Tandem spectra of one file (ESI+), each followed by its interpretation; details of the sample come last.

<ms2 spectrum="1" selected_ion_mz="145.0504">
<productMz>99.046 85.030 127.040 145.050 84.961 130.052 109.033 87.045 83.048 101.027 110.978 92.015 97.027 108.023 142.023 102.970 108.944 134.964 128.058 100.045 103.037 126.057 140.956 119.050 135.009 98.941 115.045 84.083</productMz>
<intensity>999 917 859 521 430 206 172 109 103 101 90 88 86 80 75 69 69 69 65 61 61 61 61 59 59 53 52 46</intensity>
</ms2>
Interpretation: Mass differences fit H2O to 127.040, CH2O2 to 99.046, C2H4O2 to 85.030. Small ions: 87.045 C4H7O2+. Retention 0.7 min.

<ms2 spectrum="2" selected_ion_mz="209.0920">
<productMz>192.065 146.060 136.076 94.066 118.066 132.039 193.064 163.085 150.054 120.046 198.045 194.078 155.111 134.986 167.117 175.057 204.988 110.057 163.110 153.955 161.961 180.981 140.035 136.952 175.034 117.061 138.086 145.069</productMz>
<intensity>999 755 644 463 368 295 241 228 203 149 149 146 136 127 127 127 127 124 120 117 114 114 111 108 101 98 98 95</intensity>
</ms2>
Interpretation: Ion C10H13N2O3+, likely [M+H]+ of C10H12N2O3; structure open. Retention 1.0 min.

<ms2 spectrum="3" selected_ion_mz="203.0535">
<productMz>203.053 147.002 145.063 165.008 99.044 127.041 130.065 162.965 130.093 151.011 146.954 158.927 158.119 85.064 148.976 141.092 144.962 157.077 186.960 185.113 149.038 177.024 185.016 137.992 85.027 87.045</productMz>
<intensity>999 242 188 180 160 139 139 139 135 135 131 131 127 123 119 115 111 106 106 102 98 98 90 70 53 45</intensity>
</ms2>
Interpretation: Small ions: 157.077 C10H9N2+. Retention 1.5 min.

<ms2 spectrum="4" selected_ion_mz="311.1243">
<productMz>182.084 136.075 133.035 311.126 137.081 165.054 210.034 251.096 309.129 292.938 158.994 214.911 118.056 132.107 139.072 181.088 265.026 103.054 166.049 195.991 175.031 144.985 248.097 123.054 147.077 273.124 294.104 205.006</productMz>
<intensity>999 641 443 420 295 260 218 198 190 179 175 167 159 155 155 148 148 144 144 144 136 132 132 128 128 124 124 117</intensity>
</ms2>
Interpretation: [M+H]+ of C14H18N2O6; a weak lead is Glutamyltyrosine, NC(CCC(=O)NC(Cc1ccc(O)cc1)C(=O)O)C(=O)O or something close to it. Retention 0.9 min.

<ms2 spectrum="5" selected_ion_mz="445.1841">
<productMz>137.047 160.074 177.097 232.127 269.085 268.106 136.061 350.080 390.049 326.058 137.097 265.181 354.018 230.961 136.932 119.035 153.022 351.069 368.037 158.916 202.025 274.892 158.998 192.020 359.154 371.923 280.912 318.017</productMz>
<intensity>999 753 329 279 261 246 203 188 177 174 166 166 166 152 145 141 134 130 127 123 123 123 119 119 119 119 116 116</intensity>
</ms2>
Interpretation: Small ions: 137.097 C9H13O+, 119.035 C4H7O4+. Retention 0.9 min.

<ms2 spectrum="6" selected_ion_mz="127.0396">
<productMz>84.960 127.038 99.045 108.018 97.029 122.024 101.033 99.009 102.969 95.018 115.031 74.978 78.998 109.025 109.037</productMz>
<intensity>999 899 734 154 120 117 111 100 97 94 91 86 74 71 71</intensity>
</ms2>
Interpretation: Mass differences fit CO to 99.045, CH2O to 97.029. Tentative composition C6H7O3+. A better scan would help confirm this. Retention 0.7 min.

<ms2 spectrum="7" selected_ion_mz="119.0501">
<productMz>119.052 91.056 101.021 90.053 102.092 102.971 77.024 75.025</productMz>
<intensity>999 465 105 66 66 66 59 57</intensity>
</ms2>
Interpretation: Mass differences fit CO to 91.056. Retention 0.6 min.

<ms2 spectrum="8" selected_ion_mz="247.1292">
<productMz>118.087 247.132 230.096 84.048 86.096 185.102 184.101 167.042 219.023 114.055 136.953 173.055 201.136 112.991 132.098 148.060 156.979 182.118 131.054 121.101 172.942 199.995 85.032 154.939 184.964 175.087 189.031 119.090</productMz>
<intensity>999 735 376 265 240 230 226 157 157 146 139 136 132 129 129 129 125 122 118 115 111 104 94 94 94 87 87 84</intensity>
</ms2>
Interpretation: Mass differences fit C5H7NO3 to 118.087. Ion C10H19N2O5+, likely [M+H]+ of C10H18N2O5; structure open. Retention 0.7 min.

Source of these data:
Source: Mus musculus
Instrument: maXis 4G
Extract: methanol
Material: peripheral blood plasma
Setting: germ-free
Dose: undiluted
Dataset: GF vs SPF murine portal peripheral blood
Keywords: blood, mouse, bile acids, portal, peripheral, SPF
